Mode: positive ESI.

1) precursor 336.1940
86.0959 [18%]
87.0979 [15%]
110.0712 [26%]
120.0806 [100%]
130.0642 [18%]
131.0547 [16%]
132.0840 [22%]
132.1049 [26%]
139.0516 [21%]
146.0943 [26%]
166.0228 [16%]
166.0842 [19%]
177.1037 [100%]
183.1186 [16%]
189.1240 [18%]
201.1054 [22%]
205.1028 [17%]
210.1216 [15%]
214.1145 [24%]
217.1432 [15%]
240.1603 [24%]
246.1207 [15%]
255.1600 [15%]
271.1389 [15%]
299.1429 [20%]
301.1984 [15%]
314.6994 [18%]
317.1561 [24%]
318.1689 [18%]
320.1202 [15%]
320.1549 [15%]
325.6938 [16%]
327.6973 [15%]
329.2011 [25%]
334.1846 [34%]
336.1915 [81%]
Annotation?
[M+H]+ of C17H25N3O4; a weak lead is Gly-Leu-Phe, CC(C)CC(NC(=O)CN)C(=O)NC(Cc1ccccc1)C(=O)O or something close to it. A better scan would help confirm this. It comes off at 169 s.
Peak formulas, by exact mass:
  336.1915 C17H26N3O4+ (precursor)
  255.1600 C14H23O4+ loss of C3H3N3
  240.1603 C13H22NO3+ loss of C4H4N2O
  217.1432 C11H21O4+
  210.1216 C10H16N3O2+
  205.1028 C16H13+
  189.1240 C8H17N2O3+
  183.1186 C14H15+
  177.1037 C10H13N2O+
  166.0228 C6H4N3O3+
  139.0516 C6H7N2O2+
  130.0642 C9H8N+
  120.0806 C8H10N+
  110.0712 C5H8N3+
  86.0959 C5H12N+

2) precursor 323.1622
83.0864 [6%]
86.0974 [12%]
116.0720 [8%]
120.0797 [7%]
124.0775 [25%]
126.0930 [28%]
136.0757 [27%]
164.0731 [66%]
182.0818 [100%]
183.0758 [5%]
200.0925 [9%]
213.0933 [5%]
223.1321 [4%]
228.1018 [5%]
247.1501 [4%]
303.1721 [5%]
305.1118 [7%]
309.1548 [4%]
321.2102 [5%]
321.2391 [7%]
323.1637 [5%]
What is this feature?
Best ion formula, uncertain: C16H23N2O5+. A better scan would help confirm this. It comes off at 170 s.
Peak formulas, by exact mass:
  323.1637 C16H23N2O5+ (precursor)
  228.1018 C14H14NO2+ loss of C2H9NO3
  223.1321 C13H19O3+
  213.0933 C14H13O2+
  200.0925 C9H14NO4+
  183.0758 C8H11N2O3+
  182.0818 C9H12NO3+
  136.0757 C8H10NO+
  126.0930 C7H12NO+
  120.0797 C8H10N+
  116.0720 C5H10NO2+
  86.0974 C5H12N+
  83.0864 C6H11+

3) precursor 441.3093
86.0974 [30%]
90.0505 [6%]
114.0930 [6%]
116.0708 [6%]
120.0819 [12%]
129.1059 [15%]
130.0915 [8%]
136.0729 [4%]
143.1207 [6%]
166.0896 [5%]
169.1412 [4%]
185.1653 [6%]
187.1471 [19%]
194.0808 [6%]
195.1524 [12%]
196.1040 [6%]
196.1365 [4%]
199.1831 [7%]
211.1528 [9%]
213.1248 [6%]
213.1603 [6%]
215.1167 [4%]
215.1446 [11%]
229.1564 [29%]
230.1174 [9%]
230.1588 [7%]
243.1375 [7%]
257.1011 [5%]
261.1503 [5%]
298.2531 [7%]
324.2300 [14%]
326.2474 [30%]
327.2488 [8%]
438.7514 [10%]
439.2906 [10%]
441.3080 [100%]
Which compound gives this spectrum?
Ion C22H41N4O5+, likely [M+H]+ of C22H40N4O5; structure open. It comes off at 170 s.
Peak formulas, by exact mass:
  441.3080 C22H41N4O5+ (precursor)
  324.2300 C17H30N3O3+
  298.2531 C21H32N+
  230.1174 C14H16NO2+
  215.1446 C15H19O+
  215.1167 C13H15N2O+
  213.1603 C11H21N2O2+
  213.1248 C10H17N2O3+
  194.0808 C10H12NO3+
  187.1471 C14H19+
  185.1653 C10H21N2O+
  120.0819 C8H10N+
  116.0708 C5H10NO2+
  114.0930 C6H12NO+
  86.0974 C5H12N+

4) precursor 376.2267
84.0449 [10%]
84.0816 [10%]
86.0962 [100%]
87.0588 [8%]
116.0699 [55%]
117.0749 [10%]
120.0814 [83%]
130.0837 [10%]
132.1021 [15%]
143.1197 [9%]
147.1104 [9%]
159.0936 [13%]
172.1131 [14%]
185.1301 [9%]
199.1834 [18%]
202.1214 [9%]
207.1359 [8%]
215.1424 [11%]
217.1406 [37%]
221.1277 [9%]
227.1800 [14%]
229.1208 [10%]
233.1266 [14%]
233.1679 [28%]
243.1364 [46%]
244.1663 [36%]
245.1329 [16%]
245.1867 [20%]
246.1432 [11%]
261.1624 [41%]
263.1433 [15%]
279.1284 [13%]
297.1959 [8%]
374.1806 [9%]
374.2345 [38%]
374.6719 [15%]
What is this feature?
Ion C20H30N3O4+, likely [M+H]+ of C20H29N3O4; structure open. It comes off at 170 s.
Peak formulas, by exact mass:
  297.1959 C19H25N2O+ loss of CH5NO3
  263.1433 C19H19O+
  261.1624 C15H21N2O2+
  246.1432 C10H20N3O4+
  245.1867 C12H25N2O3+
  245.1329 C19H17+
  244.1663 C11H22N3O3+
  233.1266 C13H17N2O2+
  227.1800 C17H23+
  221.1277 C12H17N2O2+
  215.1424 C15H19O+
  202.1214 C13H16NO+
  185.1301 C9H17N2O2+
  172.1131 C12H14N+
  132.1021 C6H14NO2+
  120.0814 C8H10N+
  116.0699 C5H10NO2+
  86.0962 C5H12N+
  84.0816 C5H10N+
  84.0449 C4H6NO+
Chance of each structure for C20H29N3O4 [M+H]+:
  0.06 Leu-Phe-Pro, CC(C)CC(N)C(=O)NC(Cc1ccccc1)C(=O)N1CCCC1C(=O)O
  0.05 Ile-Phe-Pro, CCC(C)C(N)C(=O)NC(Cc1ccccc1)C(=O)N1CCCC1C(=O)O
  0.89 something else

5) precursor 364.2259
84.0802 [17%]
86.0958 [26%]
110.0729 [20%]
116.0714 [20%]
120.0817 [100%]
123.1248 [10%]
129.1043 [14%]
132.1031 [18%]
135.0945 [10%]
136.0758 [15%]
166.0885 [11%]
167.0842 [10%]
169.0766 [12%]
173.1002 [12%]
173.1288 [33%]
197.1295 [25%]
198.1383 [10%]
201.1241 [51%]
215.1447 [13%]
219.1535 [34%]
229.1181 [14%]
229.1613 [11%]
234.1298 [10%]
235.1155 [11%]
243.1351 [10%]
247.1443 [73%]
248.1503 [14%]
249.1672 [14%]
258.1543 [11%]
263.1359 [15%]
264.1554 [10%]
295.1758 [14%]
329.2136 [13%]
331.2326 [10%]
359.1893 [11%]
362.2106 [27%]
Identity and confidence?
[M+H]+ of C19H29N3O4; a weak lead is Phe-Val-Val, CC(C)C(NC(=O)C(NC(=O)C(N)Cc1ccccc1)C(C)C)C(=O)O or something close to it. A better scan would help confirm this. It comes off at 170 s.
Peak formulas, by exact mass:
  247.1443 C14H19N2O2+
  243.1351 C11H19N2O4+
  234.1298 C17H16N+
  229.1181 C10H17N2O4+
  215.1447 C15H19O+
  201.1241 C9H17N2O3+
  197.1295 C10H17N2O2+
  173.1288 C8H17N2O2+
  169.0766 C11H9N2+
  167.0842 C13H11+
  136.0758 C8H10NO+
  132.1031 C6H14NO2+
  120.0817 C8H10N+
  116.0714 C5H10NO2+
  86.0958 C5H12N+
  84.0802 C5H10N+
Chance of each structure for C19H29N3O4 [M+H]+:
  0.22 Phe-Val-Val, CC(C)C(NC(=O)C(NC(=O)C(N)Cc1ccccc1)C(C)C)C(=O)O
  0.78 something else

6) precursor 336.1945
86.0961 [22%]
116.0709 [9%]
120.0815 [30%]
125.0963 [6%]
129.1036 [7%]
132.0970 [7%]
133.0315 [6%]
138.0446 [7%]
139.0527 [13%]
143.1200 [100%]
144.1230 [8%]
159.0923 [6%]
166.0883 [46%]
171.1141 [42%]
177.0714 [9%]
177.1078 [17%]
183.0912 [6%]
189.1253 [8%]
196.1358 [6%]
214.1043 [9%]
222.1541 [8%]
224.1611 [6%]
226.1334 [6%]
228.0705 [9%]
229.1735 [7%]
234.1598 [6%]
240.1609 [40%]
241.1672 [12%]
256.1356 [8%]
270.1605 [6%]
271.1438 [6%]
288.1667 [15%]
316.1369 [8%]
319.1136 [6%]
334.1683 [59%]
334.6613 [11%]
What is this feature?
Composition C17H26N3O4+; not identified further. A better scan would help confirm this. Much of the strong signal is not assigned to this ion. It comes off at 171 s.

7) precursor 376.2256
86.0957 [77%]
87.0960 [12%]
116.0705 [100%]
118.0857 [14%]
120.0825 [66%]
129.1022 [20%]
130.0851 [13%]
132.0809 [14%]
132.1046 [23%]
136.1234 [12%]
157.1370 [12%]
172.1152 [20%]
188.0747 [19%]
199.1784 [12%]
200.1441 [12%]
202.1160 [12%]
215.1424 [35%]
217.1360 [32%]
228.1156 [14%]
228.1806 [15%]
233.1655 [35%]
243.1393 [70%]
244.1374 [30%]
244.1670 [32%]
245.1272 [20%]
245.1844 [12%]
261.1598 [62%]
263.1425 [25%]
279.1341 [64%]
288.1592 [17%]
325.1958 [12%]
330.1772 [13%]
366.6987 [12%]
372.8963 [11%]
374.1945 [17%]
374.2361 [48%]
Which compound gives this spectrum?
[M+H]+ of C20H29N3O4; a weak lead is Leu-Phe-Pro, CC(C)CC(N)C(=O)NC(Cc1ccccc1)C(=O)N1CCCC1C(=O)O or something close to it. A better scan would help confirm this. It comes off at 171 s.
Peak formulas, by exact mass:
  288.1592 C17H22NO3+ loss of C3H8N2O
  279.1341 C14H19N2O4+ loss of C6H11N
  263.1425 C19H19O+
  261.1598 C15H21N2O2+
  245.1844 C12H25N2O3+
  245.1272 C14H17N2O2+
  243.1393 C16H19O2+
  233.1655 C14H21N2O+
  215.1424 C15H19O+
  200.1441 C14H18N+
  199.1784 C11H23N2O+
  132.0809 C9H10N+
  130.0851 C6H12NO2+
  129.1022 C6H13N2O+
  118.0857 C5H12NO2+
  116.0705 C5H10NO2+
  86.0957 C5H12N+

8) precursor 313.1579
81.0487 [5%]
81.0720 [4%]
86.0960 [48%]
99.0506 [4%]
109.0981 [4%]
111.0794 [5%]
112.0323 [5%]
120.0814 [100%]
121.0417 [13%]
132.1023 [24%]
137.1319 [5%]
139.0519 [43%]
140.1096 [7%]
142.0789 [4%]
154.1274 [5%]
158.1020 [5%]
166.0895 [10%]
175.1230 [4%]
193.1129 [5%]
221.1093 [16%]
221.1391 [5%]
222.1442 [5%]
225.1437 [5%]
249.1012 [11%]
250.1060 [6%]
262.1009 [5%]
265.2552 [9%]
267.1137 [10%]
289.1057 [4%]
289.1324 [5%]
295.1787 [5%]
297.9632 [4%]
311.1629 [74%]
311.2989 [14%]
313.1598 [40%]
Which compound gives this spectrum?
[M+H]+ of C18H20N2O3; a weak lead is Phe-Phe, NC(Cc1ccccc1)C(=O)NC(Cc1ccccc1)C(=O)O or something close to it. A better scan would help confirm this. It comes off at 171 s.
Peak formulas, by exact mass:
  267.1137 C16H15N2O2+ loss of C2H6O
  249.1012 C16H13N2O+ loss of C2H8O2
  221.1093 C15H13N2+ loss of C3H8O3
  175.1230 C11H15N2+
  137.1319 C10H17+
  132.1023 C6H14NO2+
  120.0814 C8H10N+
  111.0794 C7H11O+
  86.0960 C5H12N+
Chance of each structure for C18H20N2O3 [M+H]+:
  0.52 Phe-Phe, NC(Cc1ccccc1)C(=O)NC(Cc1ccccc1)C(=O)O
  0.48 something else

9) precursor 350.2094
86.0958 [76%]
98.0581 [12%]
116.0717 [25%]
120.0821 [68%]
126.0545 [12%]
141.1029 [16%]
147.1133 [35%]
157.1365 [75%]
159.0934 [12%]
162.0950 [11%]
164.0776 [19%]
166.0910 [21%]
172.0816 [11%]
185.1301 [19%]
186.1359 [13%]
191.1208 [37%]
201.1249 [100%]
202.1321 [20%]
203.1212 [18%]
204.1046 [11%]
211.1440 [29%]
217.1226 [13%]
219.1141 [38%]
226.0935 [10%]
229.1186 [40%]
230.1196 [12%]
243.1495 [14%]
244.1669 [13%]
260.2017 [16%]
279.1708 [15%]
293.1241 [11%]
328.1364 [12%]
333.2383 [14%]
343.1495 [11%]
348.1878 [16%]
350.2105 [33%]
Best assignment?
Ion C18H28N3O4+, likely [M+H]+ of C18H27N3O4; structure open. A better scan would help confirm this. It comes off at 171 s.
Peak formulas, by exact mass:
  350.2105 C18H28N3O4+ (precursor)
  279.1708 C15H23N2O3+ loss of C3H5NO
  260.2017 C17H26NO+ loss of CH2N2O3
  243.1495 C15H19N2O+
  229.1186 C10H17N2O4+
  219.1141 C12H15N2O2+
  217.1226 C14H17O2+
  211.1440 C11H19N2O2+
  202.1321 C12H16N3+
  201.1249 C9H17N2O3+
  185.1301 C9H17N2O2+
  147.1133 C6H15N2O2+
  141.1029 C7H13N2O+
  126.0545 C6H8NO2+
  120.0821 C8H10N+
  116.0717 C5H10NO2+
  86.0958 C5H12N+
Chance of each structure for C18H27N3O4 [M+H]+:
  0.28 Phe-Ala-Ile, CCC(C)C(NC(=O)C(C)NC(=O)C(N)Cc1ccccc1)C(=O)O
  0.15 Ala-Phe-Ile, CCC(C)C(NC(=O)C(Cc1ccccc1)NC(=O)C(C)N)C(=O)O
  0.07 Ala-Phe-Leu, CC(C)CC(NC(=O)C(Cc1ccccc1)NC(=O)C(C)N)C(=O)O
  0.03 Phe-Ile-Ala, CCC(C)C(NC(=O)C(N)Cc1ccccc1)C(=O)NC(C)C(=O)O
  0.03 Phe-Ala-Leu, CC(C)CC(NC(=O)C(C)NC(=O)C(N)Cc1ccccc1)C(=O)O
  0.44 something else

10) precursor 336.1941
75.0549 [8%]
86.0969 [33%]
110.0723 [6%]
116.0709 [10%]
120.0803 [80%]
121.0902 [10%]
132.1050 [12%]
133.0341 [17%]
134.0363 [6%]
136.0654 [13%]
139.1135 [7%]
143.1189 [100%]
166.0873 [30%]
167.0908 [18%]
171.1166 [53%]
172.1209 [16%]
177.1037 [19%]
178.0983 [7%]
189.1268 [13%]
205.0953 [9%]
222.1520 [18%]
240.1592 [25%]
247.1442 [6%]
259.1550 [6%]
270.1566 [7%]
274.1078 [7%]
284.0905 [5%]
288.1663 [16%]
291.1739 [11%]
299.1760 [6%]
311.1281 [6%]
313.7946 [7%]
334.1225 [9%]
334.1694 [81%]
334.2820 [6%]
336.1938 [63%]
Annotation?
Ion C17H26N3O4+, likely [M+H]+ of C17H25N3O4; structure open. It comes off at 172 s.
Peak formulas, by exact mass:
  336.1938 C17H26N3O4+ (precursor)
  247.1442 C14H19N2O2+ loss of C3H7NO2
  240.1592 C13H22NO3+ loss of C4H4N2O
  205.0953 C11H13N2O2+
  189.1268 C13H17O+
  178.0983 C9H12N3O+
  177.1037 C10H13N2O+
  171.1166 C13H15+
  166.0873 C9H12NO2+
  143.1189 C7H15N2O+
  120.0803 C8H10N+
  116.0709 C5H10NO2+
  110.0723 C5H8N3+
  86.0969 C5H12N+
  75.0549 C2H7N2O+

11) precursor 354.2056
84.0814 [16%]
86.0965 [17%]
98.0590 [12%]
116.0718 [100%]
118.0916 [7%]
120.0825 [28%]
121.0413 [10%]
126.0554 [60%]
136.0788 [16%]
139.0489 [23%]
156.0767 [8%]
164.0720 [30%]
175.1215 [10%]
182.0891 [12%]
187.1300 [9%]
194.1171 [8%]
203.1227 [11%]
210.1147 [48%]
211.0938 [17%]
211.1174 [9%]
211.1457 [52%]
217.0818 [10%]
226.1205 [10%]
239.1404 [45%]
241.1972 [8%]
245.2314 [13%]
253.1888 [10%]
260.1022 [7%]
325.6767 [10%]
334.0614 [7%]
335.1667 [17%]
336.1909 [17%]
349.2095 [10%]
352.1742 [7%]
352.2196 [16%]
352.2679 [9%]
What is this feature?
Best ion formula, uncertain: C17H28N3O5+. A better scan would help confirm this. It comes off at 172 s.
Peak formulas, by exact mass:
  336.1909 C17H26N3O4+ loss of H2O
  253.1888 C14H25N2O2+
  239.1404 C12H19N2O3+
  217.0818 C8H13N2O5+
  194.1171 C11H16NO2+
  175.1215 C11H15N2+
  164.0720 C9H10NO2+
  156.0767 C6H10N3O2+
  139.0489 C6H7N2O2+
  126.0554 C6H8NO2+
  121.0413 C6H5N2O+
  116.0718 C5H10NO2+
  98.0590 C5H8NO+
  86.0965 C5H12N+
  84.0814 C5H10N+

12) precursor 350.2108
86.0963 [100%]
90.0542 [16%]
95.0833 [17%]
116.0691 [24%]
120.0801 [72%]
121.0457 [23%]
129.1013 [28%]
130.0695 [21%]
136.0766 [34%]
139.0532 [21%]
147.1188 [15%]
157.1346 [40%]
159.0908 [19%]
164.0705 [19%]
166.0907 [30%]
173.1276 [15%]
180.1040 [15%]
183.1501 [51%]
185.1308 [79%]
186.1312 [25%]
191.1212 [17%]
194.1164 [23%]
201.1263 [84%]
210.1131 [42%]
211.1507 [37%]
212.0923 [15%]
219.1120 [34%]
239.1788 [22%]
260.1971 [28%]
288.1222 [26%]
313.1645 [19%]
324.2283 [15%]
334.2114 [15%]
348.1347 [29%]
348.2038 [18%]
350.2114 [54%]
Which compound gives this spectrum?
Ion C18H28N3O4+, likely [M+H]+ of C18H27N3O4; structure open. A better scan would help confirm this. It comes off at 172 s.
Peak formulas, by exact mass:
  350.2114 C18H28N3O4+ (precursor)
  219.1120 C12H15N2O2+
  212.0923 C10H14NO4+
  210.1131 C11H16NO3+
  201.1263 C14H17O+
  194.1164 C11H16NO2+
  185.1308 C14H17+
  183.1501 C10H19N2O+
  173.1276 C8H17N2O2+
  164.0705 C9H10NO2+
  159.0908 C10H11N2+
  157.1346 C8H17N2O+
  139.0532 C11H7+
  136.0766 C8H10NO+
  129.1013 C6H13N2O+
  120.0801 C8H10N+
  116.0691 C5H10NO2+
  90.0542 C3H8NO2+
  86.0963 C5H12N+
Chance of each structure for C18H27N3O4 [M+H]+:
  0.25 Phe-Ala-Ile, CCC(C)C(NC(=O)C(C)NC(=O)C(N)Cc1ccccc1)C(=O)O
  0.14 Ala-Phe-Ile, CCC(C)C(NC(=O)C(Cc1ccccc1)NC(=O)C(C)N)C(=O)O
  0.07 Ala-Phe-Leu, CC(C)CC(NC(=O)C(Cc1ccccc1)NC(=O)C(C)N)C(=O)O
  0.03 Phe-Ile-Ala, CCC(C)C(NC(=O)C(N)Cc1ccccc1)C(=O)NC(C)C(=O)O
  0.03 Phe-Ala-Leu, CC(C)CC(NC(=O)C(C)NC(=O)C(N)Cc1ccccc1)C(=O)O
  0.48 something else

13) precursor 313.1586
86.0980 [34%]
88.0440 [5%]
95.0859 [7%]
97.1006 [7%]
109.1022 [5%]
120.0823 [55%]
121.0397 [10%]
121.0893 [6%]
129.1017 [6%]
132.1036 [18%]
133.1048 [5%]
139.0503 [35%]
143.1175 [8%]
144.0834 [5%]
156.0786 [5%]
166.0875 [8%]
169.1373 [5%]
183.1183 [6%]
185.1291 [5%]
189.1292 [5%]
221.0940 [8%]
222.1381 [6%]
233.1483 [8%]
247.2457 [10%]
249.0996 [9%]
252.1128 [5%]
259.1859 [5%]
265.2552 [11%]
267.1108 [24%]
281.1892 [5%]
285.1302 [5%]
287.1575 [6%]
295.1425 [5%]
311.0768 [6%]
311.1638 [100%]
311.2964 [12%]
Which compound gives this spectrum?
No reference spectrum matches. No formula scored well. Small ions: 132.1036 C6H14NO2+, 97.1006 C7H13+, 95.0859 C7H11+, 86.0980 C5H12N+. It comes off at 172 s.

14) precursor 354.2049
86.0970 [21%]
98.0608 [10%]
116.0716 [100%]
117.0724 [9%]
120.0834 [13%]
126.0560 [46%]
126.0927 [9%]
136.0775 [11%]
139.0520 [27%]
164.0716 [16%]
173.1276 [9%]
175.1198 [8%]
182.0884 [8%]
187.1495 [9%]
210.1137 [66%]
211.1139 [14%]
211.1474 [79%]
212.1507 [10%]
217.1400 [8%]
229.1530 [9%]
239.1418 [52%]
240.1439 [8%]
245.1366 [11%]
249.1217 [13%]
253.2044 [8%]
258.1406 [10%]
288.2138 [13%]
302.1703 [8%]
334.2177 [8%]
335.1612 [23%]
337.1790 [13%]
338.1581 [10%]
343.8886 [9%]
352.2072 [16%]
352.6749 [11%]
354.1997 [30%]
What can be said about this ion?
Best ion formula, uncertain: C17H28N3O5+. A better scan would help confirm this. It comes off at 173 s.
Peak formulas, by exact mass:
  354.1997 C17H28N3O5+ (precursor)
  337.1790 C17H25N2O5+ loss of NH3
  302.1703 C13H24N3O5+ loss of C4H4
  249.1217 C13H17N2O3+
  245.1366 C12H21O5+
  229.1530 C11H21N2O3+
  211.1474 C16H19+
  211.1139 C15H15O+
  210.1137 C11H16NO3+
  187.1495 C14H19+
  173.1276 C8H17N2O2+
  164.0716 C9H10NO2+
  126.0927 C7H12NO+
  126.0560 C6H8NO2+
  116.0716 C5H10NO2+
  98.0608 C5H8NO+
  86.0970 C5H12N+

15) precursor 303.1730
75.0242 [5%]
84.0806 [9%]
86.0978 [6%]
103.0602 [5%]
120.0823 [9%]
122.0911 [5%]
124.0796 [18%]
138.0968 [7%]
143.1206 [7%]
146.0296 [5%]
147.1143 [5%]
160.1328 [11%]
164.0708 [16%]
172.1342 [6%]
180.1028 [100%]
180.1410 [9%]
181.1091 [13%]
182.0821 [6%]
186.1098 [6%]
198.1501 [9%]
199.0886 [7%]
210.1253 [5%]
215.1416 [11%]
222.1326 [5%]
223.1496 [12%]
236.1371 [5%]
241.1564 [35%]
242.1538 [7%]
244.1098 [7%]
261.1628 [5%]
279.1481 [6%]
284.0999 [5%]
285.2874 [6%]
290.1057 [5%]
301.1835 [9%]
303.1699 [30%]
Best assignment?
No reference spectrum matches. Ranked ion formulas (unconfirmed): C14H27N2O3S+ (score 0.26, explains 63%). Small ions: 86.0978 C5H12N+, 84.0806 C5H10N+. It comes off at 173 s.

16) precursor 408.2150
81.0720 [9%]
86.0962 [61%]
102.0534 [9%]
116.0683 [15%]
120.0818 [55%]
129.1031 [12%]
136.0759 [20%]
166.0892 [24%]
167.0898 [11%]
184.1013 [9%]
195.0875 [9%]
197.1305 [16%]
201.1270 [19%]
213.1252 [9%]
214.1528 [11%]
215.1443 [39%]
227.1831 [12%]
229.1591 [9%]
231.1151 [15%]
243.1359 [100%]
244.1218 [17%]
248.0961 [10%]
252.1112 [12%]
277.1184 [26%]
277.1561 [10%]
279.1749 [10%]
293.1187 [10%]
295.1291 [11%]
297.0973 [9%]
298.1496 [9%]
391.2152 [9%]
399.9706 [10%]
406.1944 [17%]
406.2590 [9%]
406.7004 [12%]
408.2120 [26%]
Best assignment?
Ion C20H30N3O6+, likely [M+H]+ of C20H29N3O6; structure open. It comes off at 173 s.
Peak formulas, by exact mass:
  408.2120 C20H30N3O6+ (precursor)
  295.1291 C14H19N2O5+
  293.1187 C19H17O3+
  277.1561 C15H21N2O3+
  277.1184 C14H17N2O4+
  229.1591 C16H21O+
  215.1443 C15H19O+
  214.1528 C10H20N3O2+
  201.1270 C14H17O+
  195.0875 C7H15O6+
  136.0759 C8H10NO+
  129.1031 C6H13N2O+
  120.0818 C8H10N+
  102.0534 C4H8NO2+
  86.0962 C5H12N+
Chance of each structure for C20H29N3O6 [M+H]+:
  0.14 Glu-Ile-Phe, CCC(C)C(NC(=O)C(N)CCC(=O)O)C(=O)NC(Cc1ccccc1)C(=O)O
  0.11 Leu-Glu-Phe, CC(C)CC(N)C(=O)NC(CCC(=O)O)C(=O)NC(Cc1ccccc1)C(=O)O
  0.06 Ile-Glu-Phe, CCC(C)C(N)C(=O)NC(CCC(=O)O)C(=O)NC(Cc1ccccc1)C(=O)O
  0.05 Glu-Leu-Phe, CC(C)CC(NC(=O)C(N)CCC(=O)O)C(=O)NC(Cc1ccccc1)C(=O)O
  0.03 CCC(C)C(NC(=O)CCC(N)C(=O)O)C(=O)NC(Cc1ccccc1)C(=O)O
  0.61 something else

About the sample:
Organism: Mus musculus
Acquired on: maXis
Study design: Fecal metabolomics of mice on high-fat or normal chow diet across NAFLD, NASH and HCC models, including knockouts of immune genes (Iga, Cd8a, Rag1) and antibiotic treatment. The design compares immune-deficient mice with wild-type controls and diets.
Strain: C57Bl/6
Method: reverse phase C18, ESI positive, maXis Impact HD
Time: 11 months
Extract: ethanol-water (9:1)
Health: NASH, HCC, CD8KO
Treatment: high-fat diet
Antibiotics: none
Material: feces
Genotype: Cd8a knockout
Title: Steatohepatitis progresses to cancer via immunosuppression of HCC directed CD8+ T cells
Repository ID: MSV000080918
